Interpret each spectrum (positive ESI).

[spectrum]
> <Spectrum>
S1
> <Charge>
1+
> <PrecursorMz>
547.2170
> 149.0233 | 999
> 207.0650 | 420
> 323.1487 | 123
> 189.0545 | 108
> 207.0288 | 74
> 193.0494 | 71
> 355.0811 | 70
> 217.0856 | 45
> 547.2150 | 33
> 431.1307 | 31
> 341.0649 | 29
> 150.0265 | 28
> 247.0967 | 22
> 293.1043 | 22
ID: Tentative composition C28H35O11+. Eluted at 15.3 min.
Annotated peaks: 149.0233 C8H5O3+ | 189.0545 C11H9O3+ | 193.0494 C10H9O4+ | 207.0288 C10H7O5+ | 207.0650 C11H11O4+ | 217.0856 C13H13O3+ | 323.1487 C17H23O6+ | 355.0811 C19H15O7+ | 547.2150 precursor

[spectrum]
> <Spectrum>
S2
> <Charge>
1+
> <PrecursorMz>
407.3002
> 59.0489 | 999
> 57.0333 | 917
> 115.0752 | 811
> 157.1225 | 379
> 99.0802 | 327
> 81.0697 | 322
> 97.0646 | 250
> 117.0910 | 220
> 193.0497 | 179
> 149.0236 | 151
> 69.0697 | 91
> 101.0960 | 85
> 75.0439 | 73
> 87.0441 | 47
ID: Tentatively C=CCOCC(C)OCC(C)OCC(C)OCC(C)OCC(C)OCC(C)O (C21H42O7, [M+H]+). Likely class: Organooxygen compounds. Eluted at 15.0 min.
Annotated peaks: 57.0333 C3H5O+ | 59.0489 C3H7O+ | 69.0697 C5H9+ | 75.0439 C3H7O2+ | 81.0697 C6H9+ | 87.0441 C4H7O2+ | 97.0646 C6H9O+ | 99.0802 C6H11O+ | 101.0960 C6H13O+ | 115.0752 C6H11O2+ | 117.0910 C6H13O2+ | 157.1225 C9H17O2+
Candidates for C21H42O7 [M+H]+, with the chance of each: 54% C=CCOCC(C)OCC(C)OCC(C)OCC(C)OCC(C)OCC(C)O | 46% other

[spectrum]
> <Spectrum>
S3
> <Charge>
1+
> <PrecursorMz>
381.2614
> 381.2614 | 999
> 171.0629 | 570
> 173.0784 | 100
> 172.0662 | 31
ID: Tentative composition C20H38NaO5+. Eluted at 16.3 min.
Annotated peaks: 171.0629 C6H12NaO4+ | 173.0784 C6H14NaO4+ | 381.2614 precursor

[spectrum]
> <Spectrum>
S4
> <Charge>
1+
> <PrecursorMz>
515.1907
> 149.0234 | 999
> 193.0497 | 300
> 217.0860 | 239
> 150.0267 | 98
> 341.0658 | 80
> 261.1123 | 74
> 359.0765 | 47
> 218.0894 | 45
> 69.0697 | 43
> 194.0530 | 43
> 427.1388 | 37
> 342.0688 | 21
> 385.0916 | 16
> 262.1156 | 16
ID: Tentative composition C27H31O10+. Eluted at 14.9 min.
Annotated peaks: 69.0697 C5H9+ | 149.0234 C8H5O3+ | 193.0497 C10H9O4+ | 217.0860 C13H13O3+ | 261.1123 C15H17O4+ | 341.0658 C18H13O7+ | 359.0765 C18H15O8+

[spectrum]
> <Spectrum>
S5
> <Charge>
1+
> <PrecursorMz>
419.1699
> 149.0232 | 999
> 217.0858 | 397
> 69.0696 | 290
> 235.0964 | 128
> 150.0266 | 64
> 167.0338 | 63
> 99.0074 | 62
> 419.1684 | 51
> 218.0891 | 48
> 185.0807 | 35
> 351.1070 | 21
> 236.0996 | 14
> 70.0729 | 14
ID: Tentative composition C22H27O8+. Eluted at 15.8 min.
Annotated peaks: 69.0696 C5H9+ | 99.0074 C4H3O3+ | 149.0232 C8H5O3+ | 167.0338 C8H7O4+ | 217.0858 C13H13O3+ | 235.0964 C13H15O4+ | 419.1684 precursor

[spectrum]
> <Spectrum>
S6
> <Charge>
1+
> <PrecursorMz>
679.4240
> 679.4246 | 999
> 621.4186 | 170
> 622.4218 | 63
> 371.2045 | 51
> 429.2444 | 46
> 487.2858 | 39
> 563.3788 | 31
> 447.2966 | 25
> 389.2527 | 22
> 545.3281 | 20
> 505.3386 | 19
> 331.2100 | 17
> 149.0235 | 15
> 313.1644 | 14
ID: Tentative composition C32H64NaO13+. Eluted at 15.9 min.
Annotated peaks: 149.0235 C8H5O3+ | 313.1644 C16H25O6+ | 331.2100 C15H32NaO6+ | 371.2045 C17H32NaO7+ | 389.2527 C20H37O7+ | 429.2444 C20H38NaO8+ | 487.2858 C23H44NaO9+ | 545.3281 C26H50NaO10+ | 563.3788 C29H55O10+ | 679.4246 precursor
Candidates for C32H64O13 [M+Na]+, with the chance of each: 14% CC(O)COC(C)COC(C)COC(C)COC(C)COC(C)COC(C)COC(C)COC(C)COC(C)COCC(=O)O (in silico) | 86% other

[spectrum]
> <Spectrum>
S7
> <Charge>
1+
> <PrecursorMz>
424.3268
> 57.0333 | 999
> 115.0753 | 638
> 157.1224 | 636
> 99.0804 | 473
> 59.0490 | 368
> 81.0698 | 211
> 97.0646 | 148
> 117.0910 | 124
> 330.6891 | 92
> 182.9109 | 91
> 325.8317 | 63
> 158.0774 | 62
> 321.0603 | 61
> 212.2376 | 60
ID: Tentatively C=CCOCC(C)OCC(C)OCC(C)OCC(C)OCC(C)OCC(C)O (C21H42O7, [M+NH4]+). Likely class: Organooxygen compounds. Eluted at 15.1 min.
Annotated peaks: 57.0333 C3H5O+ | 59.0490 C3H7O+ | 81.0698 C6H9+ | 97.0646 C6H9O+ | 99.0804 C6H11O+ | 115.0753 C6H11O2+ | 117.0910 C6H13O2+ | 157.1224 C9H17O2+ | 212.2376 C14H30N+
Candidates for C21H42O7 [M+NH4]+, with the chance of each: 61% C=CCOCC(C)OCC(C)OCC(C)OCC(C)OCC(C)OCC(C)O | 3% C=CCOC(C)COC(C)COC(C)COC(C)COC(C)COC(C)CO (in silico) | 36% other

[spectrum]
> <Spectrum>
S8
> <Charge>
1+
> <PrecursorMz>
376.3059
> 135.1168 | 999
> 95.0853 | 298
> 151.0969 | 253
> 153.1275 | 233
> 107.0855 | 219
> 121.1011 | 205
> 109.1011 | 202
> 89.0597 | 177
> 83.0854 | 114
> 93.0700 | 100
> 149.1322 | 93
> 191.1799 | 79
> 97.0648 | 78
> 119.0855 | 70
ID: C20H42NO5+; most likely C20H38O5 as [M+NH4]+. No structure assigned. Eluted at 16.3 min.
Annotated peaks: 83.0854 C6H11+ | 93.0700 C7H9+ | 95.0853 C7H11+ | 97.0648 C6H9O+ | 107.0855 C8H11+ | 109.1011 C8H13+ | 119.0855 C9H11+ | 121.1011 C9H13+ | 135.1168 C10H15+ | 149.1322 C11H17+ | 151.0969 C6H15O4+ | 153.1275 C10H17O+ | 191.1799 C14H23+

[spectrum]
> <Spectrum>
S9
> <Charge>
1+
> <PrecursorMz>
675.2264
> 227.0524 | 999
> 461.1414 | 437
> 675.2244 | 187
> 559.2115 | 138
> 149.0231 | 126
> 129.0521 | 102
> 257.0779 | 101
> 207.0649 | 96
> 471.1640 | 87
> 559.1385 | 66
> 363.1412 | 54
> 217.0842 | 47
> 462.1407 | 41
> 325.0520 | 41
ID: C31H40NaO15+; most likely C31H40O15 as [M+Na]+. No structure assigned. Eluted at 16.1 min.
Annotated peaks: 129.0521 C4H10NaO3+ | 149.0231 C8H5O3+ | 207.0649 C11H11O4+ | 217.0842 C11H14NaO3+ | 227.0524 C8H12NaO6+ | 257.0779 C13H14NaO4+ | 325.0520 C12H14NaO9+ | 363.1412 C17H24NaO7+ | 461.1414 C21H26NaO10+ | 471.1640 C25H27O9+ | 675.2244 precursor

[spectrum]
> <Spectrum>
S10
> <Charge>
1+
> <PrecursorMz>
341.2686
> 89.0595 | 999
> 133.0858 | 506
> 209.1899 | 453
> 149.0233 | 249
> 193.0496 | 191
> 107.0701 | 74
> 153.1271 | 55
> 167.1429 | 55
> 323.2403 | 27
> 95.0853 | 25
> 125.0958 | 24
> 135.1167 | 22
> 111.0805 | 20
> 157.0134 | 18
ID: C20H37O4+; most likely C20H36O4 as [M+H]+. No structure assigned. Eluted at 16.3 min.
Annotated peaks: 107.0701 C4H11O3+ | 153.1271 C10H17O+ | 167.1429 C11H19O+ | 209.1899 C14H25O+

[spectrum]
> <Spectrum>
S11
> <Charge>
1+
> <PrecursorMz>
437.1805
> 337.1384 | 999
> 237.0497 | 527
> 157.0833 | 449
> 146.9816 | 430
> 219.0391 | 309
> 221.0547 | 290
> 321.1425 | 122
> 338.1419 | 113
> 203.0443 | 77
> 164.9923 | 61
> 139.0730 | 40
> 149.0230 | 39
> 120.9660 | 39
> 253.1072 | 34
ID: Tentative composition C22H29O9+. A better scan would help confirm this. Much of the strong signal is not assigned to this ion. Eluted at 14.9 min.

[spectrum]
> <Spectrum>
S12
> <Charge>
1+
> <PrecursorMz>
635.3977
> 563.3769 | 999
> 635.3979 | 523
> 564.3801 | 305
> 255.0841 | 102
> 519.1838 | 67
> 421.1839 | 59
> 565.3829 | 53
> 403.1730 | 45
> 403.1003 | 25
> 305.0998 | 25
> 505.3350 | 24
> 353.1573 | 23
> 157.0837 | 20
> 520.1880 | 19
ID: C30H60NaO12+; most likely C30H60O12 as [M+Na]+. No structure assigned. A better scan would help confirm this. Eluted at 15.5 min.

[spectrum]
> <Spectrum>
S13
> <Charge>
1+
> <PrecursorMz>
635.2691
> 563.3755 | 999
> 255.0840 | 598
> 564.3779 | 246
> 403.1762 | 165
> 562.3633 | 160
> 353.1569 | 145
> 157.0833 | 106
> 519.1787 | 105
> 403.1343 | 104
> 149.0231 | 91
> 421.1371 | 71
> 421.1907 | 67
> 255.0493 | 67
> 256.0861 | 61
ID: The ion is C32H43O13+. Another ion of the same compound would help confirm this. Much of the strong signal is not assigned to this ion. Eluted at 16.0 min.

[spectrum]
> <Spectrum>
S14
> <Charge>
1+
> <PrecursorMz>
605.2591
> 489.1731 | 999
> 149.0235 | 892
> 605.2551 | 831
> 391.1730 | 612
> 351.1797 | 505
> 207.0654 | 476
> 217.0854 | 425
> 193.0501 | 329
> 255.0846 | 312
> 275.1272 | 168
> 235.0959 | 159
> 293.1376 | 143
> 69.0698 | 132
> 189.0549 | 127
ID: Tentative composition C29H42NaO12+. Eluted at 15.9 min.
Annotated peaks: 69.0698 C5H9+ | 149.0235 C8H5O3+ | 189.0549 C11H9O3+ | 193.0501 C10H9O4+ | 207.0654 C11H11O4+ | 217.0854 C13H13O3+ | 235.0959 C13H15O4+ | 255.0846 C10H16NaO6+ | 275.1272 C16H19O4+ | 293.1376 C16H21O5+ | 351.1797 C19H27O6+ | 391.1730 C19H28NaO7+ | 489.1731 C23H30NaO10+ | 605.2551 precursor

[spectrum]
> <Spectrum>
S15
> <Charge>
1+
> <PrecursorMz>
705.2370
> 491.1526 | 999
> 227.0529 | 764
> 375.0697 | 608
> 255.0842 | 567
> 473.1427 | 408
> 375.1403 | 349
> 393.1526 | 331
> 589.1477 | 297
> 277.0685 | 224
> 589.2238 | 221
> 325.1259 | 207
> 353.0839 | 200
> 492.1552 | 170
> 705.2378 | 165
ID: C32H42NaO16+; most likely C32H42O16 as [M+Na]+. No structure assigned. Eluted at 15.5 min.
Annotated peaks: 227.0529 C8H12NaO6+ | 255.0842 C10H16NaO6+ | 277.0685 C12H14NaO6+ | 325.1259 C14H22NaO7+ | 353.0839 C14H18NaO9+ | 375.0697 C18H15O9+ | 375.1403 C18H24NaO7+ | 393.1526 C18H26NaO8+ | 491.1526 C22H28NaO11+ | 589.2238 C28H38NaO12+ | 705.2378 precursor

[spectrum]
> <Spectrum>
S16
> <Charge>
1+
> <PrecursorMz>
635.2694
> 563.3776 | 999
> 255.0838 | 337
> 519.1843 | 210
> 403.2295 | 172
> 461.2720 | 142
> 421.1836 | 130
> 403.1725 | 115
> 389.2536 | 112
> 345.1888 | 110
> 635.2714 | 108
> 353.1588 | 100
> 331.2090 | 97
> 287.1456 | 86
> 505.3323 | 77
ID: The ion is C32H43O13+. Another ion of the same compound would help confirm this. Eluted at 15.3 min.

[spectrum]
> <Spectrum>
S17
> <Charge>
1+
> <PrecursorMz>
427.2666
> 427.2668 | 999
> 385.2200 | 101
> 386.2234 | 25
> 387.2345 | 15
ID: Tentative composition C21H40NaO7+. Eluted at 15.8 min.
Annotated peaks: 385.2200 C18H34NaO7+ | 387.2345 C18H36NaO7+ | 427.2668 precursor
Candidates for C21H40O7 [M+Na]+, with the chance of each: 12% C=CCOCCOCCOCCOCCOCCOC(=O)CCCCCCC | 88% other

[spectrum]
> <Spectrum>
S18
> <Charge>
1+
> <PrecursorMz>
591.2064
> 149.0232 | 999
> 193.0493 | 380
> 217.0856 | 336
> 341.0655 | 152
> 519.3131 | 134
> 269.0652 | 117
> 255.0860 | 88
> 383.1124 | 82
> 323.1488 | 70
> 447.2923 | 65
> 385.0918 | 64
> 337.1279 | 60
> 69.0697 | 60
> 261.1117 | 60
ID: C29H35O13+; most likely C29H34O13 as [M+H]+. No structure assigned. Eluted at 15.2 min.
Annotated peaks: 69.0697 C5H9+ | 149.0232 C8H5O3+ | 193.0493 C10H9O4+ | 217.0856 C13H13O3+ | 255.0860 C12H15O6+ | 261.1117 C15H17O4+ | 269.0652 C12H13O7+ | 323.1488 C17H23O6+ | 337.1279 C17H21O7+ | 341.0655 C18H13O7+ | 383.1124 C21H19O7+ | 385.0918 C20H17O8+

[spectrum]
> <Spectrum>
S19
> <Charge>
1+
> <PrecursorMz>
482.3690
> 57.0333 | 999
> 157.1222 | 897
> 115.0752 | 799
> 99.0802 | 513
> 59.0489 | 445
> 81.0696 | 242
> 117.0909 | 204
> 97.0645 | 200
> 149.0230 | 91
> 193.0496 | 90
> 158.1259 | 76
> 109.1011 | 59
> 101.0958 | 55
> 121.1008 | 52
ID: C24H52NO8+; most likely C24H48O8 as [M+NH4]+. No structure assigned. Likely class: Organooxygen compounds. Eluted at 16.3 min.
Annotated peaks: 57.0333 C3H5O+ | 59.0489 C3H7O+ | 81.0696 C6H9+ | 97.0645 C6H9O+ | 99.0802 C6H11O+ | 101.0958 C6H13O+ | 109.1011 C8H13+ | 115.0752 C6H11O2+ | 117.0909 C6H13O2+ | 121.1008 C9H13+ | 149.0230 C8H5O3+ | 157.1222 C9H17O2+
Candidates for C24H48O8 [M+NH4]+, with the chance of each: 22% C=CCOCC(C)OCC(C)OCC(C)OCC(C)OCC(C)OCC(C)OCC(C)O (in silico) | 78% other

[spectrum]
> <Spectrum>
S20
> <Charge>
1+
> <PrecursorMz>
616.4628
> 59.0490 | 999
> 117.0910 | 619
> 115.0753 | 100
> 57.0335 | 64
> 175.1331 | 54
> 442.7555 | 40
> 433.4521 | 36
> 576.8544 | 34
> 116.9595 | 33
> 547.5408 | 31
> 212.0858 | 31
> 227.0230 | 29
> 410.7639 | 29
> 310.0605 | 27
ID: Likely PPG (10), CC(O)COC(C)COC(C)COC(C)COC(C)COC(C)COC(C)COC(C)COC(C)COC(C)CO (C30H62O11, [M+NH4]+). Eluted at 15.3 min.
Annotated peaks: 57.0335 C3H5O+ | 59.0490 C3H7O+ | 115.0753 C6H11O2+ | 117.0910 C6H13O2+ | 175.1331 C9H19O3+
Candidates for C30H62O11 [M+NH4]+, with the chance of each: 80% PPG (10), CC(O)COC(C)COC(C)COC(C)COC(C)COC(C)COC(C)COC(C)COC(C)COC(C)CO | 6% CC(O)COC(C)COC(C)COC(C)COC(C)COCC(C)OCC(C)OCC(C)OCC(C)OCC(C)O | 14% other

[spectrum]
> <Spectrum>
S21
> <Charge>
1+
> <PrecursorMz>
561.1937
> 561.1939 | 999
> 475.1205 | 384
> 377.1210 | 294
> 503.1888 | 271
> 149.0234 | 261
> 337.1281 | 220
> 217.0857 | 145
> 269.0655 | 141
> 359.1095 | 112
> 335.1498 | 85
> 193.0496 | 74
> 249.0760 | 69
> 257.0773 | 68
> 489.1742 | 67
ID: Tentative composition C26H34NaO12+. Eluted at 15.1 min.
Annotated peaks: 149.0234 C8H5O3+ | 193.0496 C10H9O4+ | 217.0857 C13H13O3+ | 249.0760 C13H13O5+ | 257.0773 C13H14NaO4+ | 269.0655 C12H13O7+ | 335.1498 C18H23O6+ | 337.1281 C17H21O7+ | 359.1095 C17H20NaO7+ | 377.1210 C17H22NaO8+ | 475.1205 C21H24NaO11+ | 503.1888 C24H32NaO10+ | 561.1939 precursor

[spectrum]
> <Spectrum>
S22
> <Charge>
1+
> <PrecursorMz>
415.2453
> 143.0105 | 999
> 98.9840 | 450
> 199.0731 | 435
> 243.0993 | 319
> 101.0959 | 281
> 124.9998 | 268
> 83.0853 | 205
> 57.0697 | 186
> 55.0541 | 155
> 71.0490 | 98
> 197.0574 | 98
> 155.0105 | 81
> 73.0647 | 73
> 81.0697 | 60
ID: C18H40O8P+; most likely C18H39O8P as [M+H]+. No structure assigned. Likely class: Organic phosphoric acids and derivatives. Eluted at 14.9 min.
Annotated peaks: 55.0541 C4H7+ | 57.0697 C4H9+ | 71.0490 C4H7O+ | 73.0647 C4H9O+ | 81.0697 C6H9+ | 83.0853 C6H11+ | 98.9840 H4O4P+ | 101.0959 C6H13O+ | 124.9998 C2H6O4P+ | 143.0105 C2H8O5P+ | 155.0105 C3H8O5P+ | 197.0574 C6H14O5P+ | 199.0731 C6H16O5P+ | 243.0993 C8H20O6P+
Candidates for C18H39O8P [M+H]+, with the chance of each: 30% bis(2-butoxyethyl) 2-(3-hydroxybutoxy)ethyl phosphate, CCCCOCCOP(=O)(OCCOCCCC)OCCOCCC(C)O | 6% bis(2-butoxyethyl) 2-(2-hydroxybutoxy)ethyl phosphate, CCCCOCCOP(=O)(OCCOCCCC)OCCOCC(O)CC (in silico) | 5% bis(2-butoxyethyl) 2-(4-hydroxybutoxy)ethyl phosphate, CCCCOCCOP(=O)(OCCOCCCC)OCCOCCCCO | 5% bis(2-butoxyethyl) 2-(1-hydroxybutoxy)ethyl phosphate, CCCCOCCOP(=O)(OCCOCCCC)OCCOC(O)CCC | 54% other

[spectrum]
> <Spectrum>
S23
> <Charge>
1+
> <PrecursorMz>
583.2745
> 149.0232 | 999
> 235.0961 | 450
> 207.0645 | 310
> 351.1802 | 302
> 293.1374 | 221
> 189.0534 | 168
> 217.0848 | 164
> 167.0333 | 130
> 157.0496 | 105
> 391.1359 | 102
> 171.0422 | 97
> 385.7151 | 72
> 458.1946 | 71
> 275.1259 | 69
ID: C29H43O12+; most likely C29H42O12 as [M+H]+. No structure assigned. Another ion of the same compound would help confirm this. Eluted at 16.4 min.
Annotated peaks: 149.0232 C8H5O3+ | 157.0496 C7H9O4+ | 167.0333 C8H7O4+ | 207.0645 C11H11O4+ | 217.0848 C13H13O3+ | 235.0961 C13H15O4+ | 293.1374 C16H21O5+ | 351.1802 C19H27O6+

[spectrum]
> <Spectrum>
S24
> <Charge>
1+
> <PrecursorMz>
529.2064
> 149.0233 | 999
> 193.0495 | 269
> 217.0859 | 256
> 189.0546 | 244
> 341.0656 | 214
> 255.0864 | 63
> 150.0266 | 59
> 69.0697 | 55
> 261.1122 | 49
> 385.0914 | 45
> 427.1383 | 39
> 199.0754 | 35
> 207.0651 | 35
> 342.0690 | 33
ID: Tentative composition C28H33O10+. Eluted at 15.8 min.
Annotated peaks: 69.0697 C5H9+ | 149.0233 C8H5O3+ | 189.0546 C11H9O3+ | 193.0495 C10H9O4+ | 217.0859 C13H13O3+ | 255.0864 C12H15O6+ | 261.1122 C15H17O4+ | 341.0656 C18H13O7+ | 385.0914 C20H17O8+

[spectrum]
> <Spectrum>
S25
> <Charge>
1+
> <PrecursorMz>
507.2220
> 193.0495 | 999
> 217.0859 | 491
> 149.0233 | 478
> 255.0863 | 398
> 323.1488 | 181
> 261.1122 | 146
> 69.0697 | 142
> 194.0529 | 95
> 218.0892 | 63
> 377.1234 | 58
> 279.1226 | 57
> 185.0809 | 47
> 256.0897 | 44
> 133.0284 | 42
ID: C26H35O10+; most likely C26H34O10 as [M+H]+. No structure assigned. Eluted at 14.9 min.
Annotated peaks: 69.0697 C5H9+ | 133.0284 C8H5O2+ | 149.0233 C8H5O3+ | 185.0809 C9H13O4+ | 193.0495 C10H9O4+ | 217.0859 C13H13O3+ | 255.0863 C12H15O6+ | 261.1122 C15H17O4+ | 279.1226 C15H19O5+ | 323.1488 C17H23O6+ | 377.1234 C19H21O8+

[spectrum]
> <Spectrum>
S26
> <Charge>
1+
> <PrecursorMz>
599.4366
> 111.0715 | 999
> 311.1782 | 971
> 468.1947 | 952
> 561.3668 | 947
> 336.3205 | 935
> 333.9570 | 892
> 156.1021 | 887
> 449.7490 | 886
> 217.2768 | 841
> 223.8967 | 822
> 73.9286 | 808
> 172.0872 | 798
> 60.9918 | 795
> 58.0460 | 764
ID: The ion is C30H63O11+. A better scan would help confirm this. Eluted at 15.5 min.

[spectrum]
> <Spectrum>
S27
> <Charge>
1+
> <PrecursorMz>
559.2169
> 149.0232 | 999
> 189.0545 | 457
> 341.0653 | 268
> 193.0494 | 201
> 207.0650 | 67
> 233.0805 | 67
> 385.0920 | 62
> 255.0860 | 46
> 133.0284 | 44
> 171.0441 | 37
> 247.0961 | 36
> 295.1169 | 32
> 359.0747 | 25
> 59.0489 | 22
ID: Tentative composition C29H35O11+. Eluted at 16.1 min.
Annotated peaks: 133.0284 C8H5O2+ | 149.0232 C8H5O3+ | 189.0545 C11H9O3+ | 193.0494 C10H9O4+ | 207.0650 C11H11O4+ | 233.0805 C13H13O4+ | 255.0860 C12H15O6+ | 341.0653 C18H13O7+ | 385.0920 C20H17O8+

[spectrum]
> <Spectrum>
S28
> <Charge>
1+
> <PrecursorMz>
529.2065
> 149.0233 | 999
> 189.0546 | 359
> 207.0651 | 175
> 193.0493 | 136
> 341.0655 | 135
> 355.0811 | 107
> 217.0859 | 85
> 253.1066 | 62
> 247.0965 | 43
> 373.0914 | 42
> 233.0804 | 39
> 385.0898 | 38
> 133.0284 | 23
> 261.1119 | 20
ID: Tentative composition C28H33O10+. Eluted at 16.2 min.
Annotated peaks: 149.0233 C8H5O3+ | 189.0546 C11H9O3+ | 193.0493 C10H9O4+ | 207.0651 C11H11O4+ | 217.0859 C13H13O3+ | 247.0965 C14H15O4+ | 253.1066 C13H17O5+ | 341.0655 C18H13O7+ | 355.0811 C19H15O7+ | 373.0914 C19H17O8+

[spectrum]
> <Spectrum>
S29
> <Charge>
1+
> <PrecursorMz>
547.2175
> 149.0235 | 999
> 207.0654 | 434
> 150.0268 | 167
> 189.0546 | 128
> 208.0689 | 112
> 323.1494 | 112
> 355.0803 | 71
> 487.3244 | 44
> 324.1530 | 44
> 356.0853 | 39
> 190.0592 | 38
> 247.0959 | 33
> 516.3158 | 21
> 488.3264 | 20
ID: Tentative composition C28H35O11+. Eluted at 15.9 min.
Annotated peaks: 149.0235 C8H5O3+ | 189.0546 C11H9O3+ | 207.0654 C11H11O4+ | 323.1494 C17H23O6+ | 355.0803 C19H15O7+

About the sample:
Source given for the study: environmental samples
Acquired on: Q Exactive
Preparation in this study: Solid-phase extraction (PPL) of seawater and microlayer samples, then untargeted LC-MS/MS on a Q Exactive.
Sample: extract: solid-phase extraction (PPL); material: filter; setting: seaspray mesocosm
Dataset: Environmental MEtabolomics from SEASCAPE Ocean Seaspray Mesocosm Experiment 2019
